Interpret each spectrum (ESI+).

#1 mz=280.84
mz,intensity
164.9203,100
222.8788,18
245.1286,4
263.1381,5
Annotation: Reads as inorganic or metal-containing ion. Estimated probability 0.80. Eluted at 0.8 min.

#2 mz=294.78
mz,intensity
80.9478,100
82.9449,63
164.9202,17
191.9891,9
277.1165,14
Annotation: Reads as inorganic or metal-containing ion. Estimated probability 0.80. Eluted at 0.8 min.

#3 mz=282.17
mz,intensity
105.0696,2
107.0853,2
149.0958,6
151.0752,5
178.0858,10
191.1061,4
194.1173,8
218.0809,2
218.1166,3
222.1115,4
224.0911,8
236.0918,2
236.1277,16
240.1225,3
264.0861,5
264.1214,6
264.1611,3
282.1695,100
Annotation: Fragments with one fitting formula: 151.0752 C9H11O2+, 149.0958 C10H13O+, 107.0853 C8H11+, 105.0696 C8H9+. No formula scored well. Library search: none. Eluted at 0.9 min.

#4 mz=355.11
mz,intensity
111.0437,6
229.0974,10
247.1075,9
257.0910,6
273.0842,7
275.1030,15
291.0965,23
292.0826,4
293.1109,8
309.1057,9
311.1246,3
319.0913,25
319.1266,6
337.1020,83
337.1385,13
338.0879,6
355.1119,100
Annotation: Fragments with one fitting formula: 111.0437 C6H7O2+. No formula scored well. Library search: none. Eluted at 1.0 min.

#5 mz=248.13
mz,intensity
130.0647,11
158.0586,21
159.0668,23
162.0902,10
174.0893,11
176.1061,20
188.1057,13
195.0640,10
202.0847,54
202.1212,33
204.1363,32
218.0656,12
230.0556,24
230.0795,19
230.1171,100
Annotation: Probably not a sample metabolite as such: calcium adduct ion, CaC11H23NONa+. Estimated probability 0.53. Eluted at 1.0 min.

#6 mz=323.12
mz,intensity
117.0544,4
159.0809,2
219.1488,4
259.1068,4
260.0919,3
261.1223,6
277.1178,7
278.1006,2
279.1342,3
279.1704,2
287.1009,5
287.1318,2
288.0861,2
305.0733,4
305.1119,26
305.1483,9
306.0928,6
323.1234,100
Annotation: Fragments with one fitting formula: 117.0544 C5H9O3+. No formula scored well. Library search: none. Eluted at 1.1 min.

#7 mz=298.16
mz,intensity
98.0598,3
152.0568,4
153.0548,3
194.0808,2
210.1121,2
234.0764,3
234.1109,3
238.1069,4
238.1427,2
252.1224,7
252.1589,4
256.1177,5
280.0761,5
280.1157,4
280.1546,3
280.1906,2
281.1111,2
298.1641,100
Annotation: Fragments with one fitting formula: 98.0598 C5H8NO+. No formula scored well. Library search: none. Eluted at 1.2 min.

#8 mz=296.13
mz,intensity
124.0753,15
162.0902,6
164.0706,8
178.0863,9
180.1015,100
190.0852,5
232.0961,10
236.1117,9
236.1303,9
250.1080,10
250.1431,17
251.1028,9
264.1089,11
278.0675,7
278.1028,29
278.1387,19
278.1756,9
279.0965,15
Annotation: Fragments with one fitting formula: 124.0753 C7H10NO+. No formula scored well. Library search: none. Eluted at 1.2 min.

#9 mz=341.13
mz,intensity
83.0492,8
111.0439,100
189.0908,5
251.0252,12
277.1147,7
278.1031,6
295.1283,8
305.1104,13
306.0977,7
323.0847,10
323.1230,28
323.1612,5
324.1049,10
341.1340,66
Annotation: Fragments with one fitting formula: 111.0439 C6H7O2+, 83.0492 C5H7O+. No formula scored well. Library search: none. Eluted at 1.3 min.

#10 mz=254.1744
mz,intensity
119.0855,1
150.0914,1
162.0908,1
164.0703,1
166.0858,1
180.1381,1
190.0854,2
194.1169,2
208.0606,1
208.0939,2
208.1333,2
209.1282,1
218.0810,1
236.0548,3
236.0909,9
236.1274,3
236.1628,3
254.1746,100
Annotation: Fragments with one fitting formula: 150.0914 C9H12NO+, 119.0855 C9H11+. No formula scored well. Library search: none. Eluted at 1.5 min.

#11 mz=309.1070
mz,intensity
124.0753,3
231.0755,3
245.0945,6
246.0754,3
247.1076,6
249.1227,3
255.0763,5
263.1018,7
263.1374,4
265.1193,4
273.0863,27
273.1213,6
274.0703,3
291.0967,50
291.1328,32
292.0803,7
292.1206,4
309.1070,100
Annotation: Fragments with one fitting formula: 124.0753 C7H10NO+. No formula scored well. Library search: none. Eluted at 1.5 min.

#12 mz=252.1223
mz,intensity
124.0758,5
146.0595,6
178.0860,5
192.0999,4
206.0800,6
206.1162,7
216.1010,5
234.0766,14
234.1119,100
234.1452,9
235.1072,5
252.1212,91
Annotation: Fragments with one fitting formula: 124.0758 C7H10NO+. No formula scored well. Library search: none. Eluted at 1.6 min.

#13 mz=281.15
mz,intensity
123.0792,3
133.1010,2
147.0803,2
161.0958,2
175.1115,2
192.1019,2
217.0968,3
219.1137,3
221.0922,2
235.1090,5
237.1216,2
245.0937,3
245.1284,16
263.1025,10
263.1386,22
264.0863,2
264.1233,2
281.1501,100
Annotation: No formula scored well. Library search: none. Eluted at 1.7 min.

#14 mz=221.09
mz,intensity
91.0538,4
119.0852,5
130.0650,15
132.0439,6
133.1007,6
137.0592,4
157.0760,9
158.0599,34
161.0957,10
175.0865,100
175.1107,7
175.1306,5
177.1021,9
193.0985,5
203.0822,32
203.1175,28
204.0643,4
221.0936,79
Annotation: Fragments with one fitting formula: 130.0650 C9H8N+, 119.0852 C9H11+. No formula scored well. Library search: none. Eluted at 1.8 min.

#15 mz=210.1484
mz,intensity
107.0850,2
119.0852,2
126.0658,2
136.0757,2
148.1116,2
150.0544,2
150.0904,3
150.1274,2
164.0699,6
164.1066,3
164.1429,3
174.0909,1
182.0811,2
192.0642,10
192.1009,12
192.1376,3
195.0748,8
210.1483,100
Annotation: Fragments with one fitting formula: 164.1429 C11H18N+, 164.1066 C10H14NO+, 150.1274 C10H16N+, 148.1116 C10H14N+, 136.0757 C8H10NO+, 119.0852 C9H11+, 107.0850 C8H11+. No formula scored well. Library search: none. Eluted at 1.8 min.

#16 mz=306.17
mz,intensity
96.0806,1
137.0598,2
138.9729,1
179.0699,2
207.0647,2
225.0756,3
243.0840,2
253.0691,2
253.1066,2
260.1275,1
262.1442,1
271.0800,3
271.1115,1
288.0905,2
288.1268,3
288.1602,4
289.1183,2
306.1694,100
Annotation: Fragments with one fitting formula: 137.0598 C8H9O2+, 96.0806 C6H10N+. No formula scored well. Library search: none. Eluted at 1.9 min.

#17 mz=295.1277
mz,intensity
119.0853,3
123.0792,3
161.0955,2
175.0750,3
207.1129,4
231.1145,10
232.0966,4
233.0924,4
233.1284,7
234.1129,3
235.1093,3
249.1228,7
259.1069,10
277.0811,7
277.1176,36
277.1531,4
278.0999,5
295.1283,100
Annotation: Fragments with one fitting formula: 119.0853 C9H11+. No formula scored well. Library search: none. Eluted at 1.9 min.

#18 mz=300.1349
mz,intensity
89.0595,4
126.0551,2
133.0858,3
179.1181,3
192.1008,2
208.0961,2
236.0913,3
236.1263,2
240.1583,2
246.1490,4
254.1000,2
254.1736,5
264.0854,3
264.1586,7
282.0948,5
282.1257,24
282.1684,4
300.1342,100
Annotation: Fragments with one fitting formula: 126.0551 C6H8NO2+, 89.0595 C4H9O2+. No formula scored well. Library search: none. Eluted at 2.0 min.

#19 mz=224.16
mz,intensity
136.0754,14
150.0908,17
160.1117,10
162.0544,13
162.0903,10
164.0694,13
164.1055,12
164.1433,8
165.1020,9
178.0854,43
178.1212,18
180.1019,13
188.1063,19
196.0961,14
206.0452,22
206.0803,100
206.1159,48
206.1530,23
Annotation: No formula scored well. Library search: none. Eluted at 2.1 min.

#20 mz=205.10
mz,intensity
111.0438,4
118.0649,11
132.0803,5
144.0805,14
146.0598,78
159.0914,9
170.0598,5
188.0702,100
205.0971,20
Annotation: No formula scored well. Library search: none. Eluted at 2.1 min.

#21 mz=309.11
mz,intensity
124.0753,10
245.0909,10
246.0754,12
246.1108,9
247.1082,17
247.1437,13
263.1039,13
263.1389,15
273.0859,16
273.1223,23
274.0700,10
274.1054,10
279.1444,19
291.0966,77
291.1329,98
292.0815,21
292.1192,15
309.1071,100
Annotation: Fragments with one fitting formula: 124.0753 C7H10NO+. No formula scored well. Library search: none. Eluted at 2.2 min.

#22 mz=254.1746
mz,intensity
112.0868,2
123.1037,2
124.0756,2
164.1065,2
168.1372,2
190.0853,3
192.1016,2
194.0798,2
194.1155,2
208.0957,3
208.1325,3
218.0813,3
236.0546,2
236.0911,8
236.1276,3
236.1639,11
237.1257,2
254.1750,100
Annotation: Fragments with one fitting formula: 164.1065 C10H14NO+, 124.0756 C7H10NO+. No formula scored well. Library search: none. Eluted at 2.3 min.

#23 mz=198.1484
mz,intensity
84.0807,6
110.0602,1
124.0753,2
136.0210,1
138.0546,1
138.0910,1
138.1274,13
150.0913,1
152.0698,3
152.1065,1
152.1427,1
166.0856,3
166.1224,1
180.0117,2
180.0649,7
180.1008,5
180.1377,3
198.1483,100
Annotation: Fragments with one fitting formula: 166.1224 C10H16NO+, 152.1427 C10H18N+, 152.1065 C9H14NO+, 138.1274 C9H16N+, 138.0910 C8H12NO+, 124.0753 C7H10NO+, 110.0602 C6H8NO+, 84.0807 C5H10N+. No formula scored well. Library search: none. Eluted at 2.3 min.

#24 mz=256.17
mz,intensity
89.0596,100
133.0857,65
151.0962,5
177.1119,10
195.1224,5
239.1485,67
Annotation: No formula scored well. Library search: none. Eluted at 2.4 min.

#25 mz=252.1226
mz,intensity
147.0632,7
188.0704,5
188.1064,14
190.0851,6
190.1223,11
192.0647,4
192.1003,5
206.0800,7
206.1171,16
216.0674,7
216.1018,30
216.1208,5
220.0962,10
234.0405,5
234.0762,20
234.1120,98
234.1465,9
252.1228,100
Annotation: No formula scored well. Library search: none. Eluted at 2.4 min.
